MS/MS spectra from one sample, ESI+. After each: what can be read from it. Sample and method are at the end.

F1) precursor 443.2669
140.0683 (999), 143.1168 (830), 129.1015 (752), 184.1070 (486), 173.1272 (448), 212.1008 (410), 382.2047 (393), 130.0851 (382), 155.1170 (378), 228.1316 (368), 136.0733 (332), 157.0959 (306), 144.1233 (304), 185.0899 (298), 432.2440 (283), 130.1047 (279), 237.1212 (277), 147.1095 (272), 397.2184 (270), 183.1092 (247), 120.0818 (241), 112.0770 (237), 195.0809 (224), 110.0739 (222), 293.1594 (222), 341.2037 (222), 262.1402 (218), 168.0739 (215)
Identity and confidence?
By mass alone: 144.1233 C5H14N5+. RT = 3.8 min

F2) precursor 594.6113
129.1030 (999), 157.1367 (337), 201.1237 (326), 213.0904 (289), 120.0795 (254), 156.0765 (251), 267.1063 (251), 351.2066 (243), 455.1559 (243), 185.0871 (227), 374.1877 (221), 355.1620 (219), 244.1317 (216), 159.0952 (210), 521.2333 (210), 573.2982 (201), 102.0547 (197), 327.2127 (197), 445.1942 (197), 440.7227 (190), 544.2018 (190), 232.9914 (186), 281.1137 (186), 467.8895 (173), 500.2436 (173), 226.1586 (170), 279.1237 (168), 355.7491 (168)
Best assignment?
By mass alone: 102.0547 C4H8NO2+. RT = 4.0 min

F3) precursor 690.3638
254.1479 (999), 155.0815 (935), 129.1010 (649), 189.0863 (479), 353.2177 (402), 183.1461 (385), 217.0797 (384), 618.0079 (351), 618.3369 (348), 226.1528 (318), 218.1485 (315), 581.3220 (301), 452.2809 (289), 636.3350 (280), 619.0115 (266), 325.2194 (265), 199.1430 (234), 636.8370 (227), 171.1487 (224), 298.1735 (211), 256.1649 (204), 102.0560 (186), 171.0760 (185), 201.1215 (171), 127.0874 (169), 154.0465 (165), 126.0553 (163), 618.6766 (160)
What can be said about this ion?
Mass differences fit 3 H2O to 636.3350. By mass alone: 127.0874 C6H11N2O+, 126.0553 C6H8NO2+, 102.0560 C4H8NO2+. RT = 4.0 min

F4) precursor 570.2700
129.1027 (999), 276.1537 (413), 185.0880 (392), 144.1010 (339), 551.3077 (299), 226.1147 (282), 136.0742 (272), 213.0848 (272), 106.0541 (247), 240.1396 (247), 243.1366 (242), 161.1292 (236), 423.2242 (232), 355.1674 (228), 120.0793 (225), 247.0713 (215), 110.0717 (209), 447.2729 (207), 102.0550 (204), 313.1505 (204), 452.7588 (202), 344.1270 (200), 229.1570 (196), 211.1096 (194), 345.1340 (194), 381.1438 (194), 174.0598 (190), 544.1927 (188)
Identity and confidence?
By mass alone: 102.0550 C4H8NO2+. RT = 4.1 min

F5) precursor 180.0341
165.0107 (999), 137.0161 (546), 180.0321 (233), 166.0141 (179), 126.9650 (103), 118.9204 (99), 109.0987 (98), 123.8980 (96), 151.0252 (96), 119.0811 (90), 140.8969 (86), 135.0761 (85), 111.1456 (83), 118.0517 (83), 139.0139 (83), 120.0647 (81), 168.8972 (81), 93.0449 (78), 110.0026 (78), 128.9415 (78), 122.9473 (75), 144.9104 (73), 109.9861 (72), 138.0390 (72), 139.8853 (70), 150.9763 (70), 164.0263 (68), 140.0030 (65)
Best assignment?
Unknown. RT = 4.4 min

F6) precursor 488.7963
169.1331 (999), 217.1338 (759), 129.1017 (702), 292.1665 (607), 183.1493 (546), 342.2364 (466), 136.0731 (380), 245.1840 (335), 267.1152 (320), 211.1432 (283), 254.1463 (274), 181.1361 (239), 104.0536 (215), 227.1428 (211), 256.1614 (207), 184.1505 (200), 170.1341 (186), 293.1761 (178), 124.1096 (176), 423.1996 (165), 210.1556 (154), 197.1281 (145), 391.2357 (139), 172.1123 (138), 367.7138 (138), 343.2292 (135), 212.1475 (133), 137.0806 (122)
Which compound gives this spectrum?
By mass alone: 172.1123 C12H14N+. RT = 4.9 min

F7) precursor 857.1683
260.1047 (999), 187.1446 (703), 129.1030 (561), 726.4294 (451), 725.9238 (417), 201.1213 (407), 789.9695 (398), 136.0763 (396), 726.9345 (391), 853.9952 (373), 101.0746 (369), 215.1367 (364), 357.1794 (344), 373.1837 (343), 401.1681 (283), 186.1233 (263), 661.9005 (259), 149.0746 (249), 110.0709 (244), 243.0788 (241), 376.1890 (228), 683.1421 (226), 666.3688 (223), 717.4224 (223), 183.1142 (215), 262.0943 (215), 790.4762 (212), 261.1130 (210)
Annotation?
By mass alone: 136.0763 C8H10NO+. Possible markers: 136.0763 (tyrosine immonium). RT = 5.5 min

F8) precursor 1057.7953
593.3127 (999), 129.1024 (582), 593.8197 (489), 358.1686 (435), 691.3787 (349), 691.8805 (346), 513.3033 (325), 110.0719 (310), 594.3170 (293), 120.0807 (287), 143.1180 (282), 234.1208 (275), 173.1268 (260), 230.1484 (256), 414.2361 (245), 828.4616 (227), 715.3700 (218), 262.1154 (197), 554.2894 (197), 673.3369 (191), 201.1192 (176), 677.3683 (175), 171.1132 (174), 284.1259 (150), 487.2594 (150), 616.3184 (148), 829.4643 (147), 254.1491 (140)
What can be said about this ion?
By mass alone: 120.0807 C8H10N+. Possible markers: 120.0807 (phenylalanine immonium). RT = 5.6 min

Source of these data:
Species: Homo sapiens
Acquired on: maXis
Method: aqueous extract, maXis
Material: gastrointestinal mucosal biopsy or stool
Title: Human dataset
Repository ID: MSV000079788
